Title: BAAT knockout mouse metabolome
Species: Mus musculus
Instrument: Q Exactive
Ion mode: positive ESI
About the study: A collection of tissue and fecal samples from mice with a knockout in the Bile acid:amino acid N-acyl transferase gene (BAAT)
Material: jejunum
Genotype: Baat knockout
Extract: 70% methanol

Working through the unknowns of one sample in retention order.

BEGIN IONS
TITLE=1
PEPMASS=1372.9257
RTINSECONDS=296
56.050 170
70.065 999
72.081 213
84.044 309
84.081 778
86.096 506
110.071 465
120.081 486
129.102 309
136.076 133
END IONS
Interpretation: By mass alone: 136.076 C8H10NO+, 129.102 C6H13N2O+, 120.081 C8H10N+, 110.071 C5H8N3+, 86.096 C5H12N+, 84.081 C5H10N+, 84.044 C4H6NO+, 72.081 C4H10N+, 70.065 C4H8N+, 56.050 C3H6N+. Often a marker: 120.081 (phenylalanine immonium), 110.071 (histidine immonium), 86.096 (leucine or isoleucine immonium); isomers are possible.

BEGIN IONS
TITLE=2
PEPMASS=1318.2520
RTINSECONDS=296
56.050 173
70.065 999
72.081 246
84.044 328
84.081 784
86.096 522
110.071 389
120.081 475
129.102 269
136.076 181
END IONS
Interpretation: By mass alone: 136.076 C8H10NO+, 129.102 C6H13N2O+, 120.081 C8H10N+, 110.071 C5H8N3+, 86.096 C5H12N+, 84.081 C5H10N+, 84.044 C4H6NO+, 72.081 C4H10N+, 70.065 C4H8N+, 56.050 C3H6N+. Often a marker: 136.076 (tyrosine immonium), 120.081 (phenylalanine immonium), 110.071 (histidine immonium); isomers are possible.

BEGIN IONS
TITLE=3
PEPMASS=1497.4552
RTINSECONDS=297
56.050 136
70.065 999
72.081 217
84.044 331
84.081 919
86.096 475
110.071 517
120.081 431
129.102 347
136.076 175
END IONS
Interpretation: By mass alone: 136.076 C8H10NO+, 129.102 C6H13N2O+, 120.081 C8H10N+, 110.071 C5H8N3+, 86.096 C5H12N+, 84.081 C5H10N+, 84.044 C4H6NO+, 72.081 C4H10N+, 70.065 C4H8N+, 56.050 C3H6N+. Often a marker: 136.076 (tyrosine immonium), 120.081 (phenylalanine immonium), 110.071 (histidine immonium); isomers are possible.
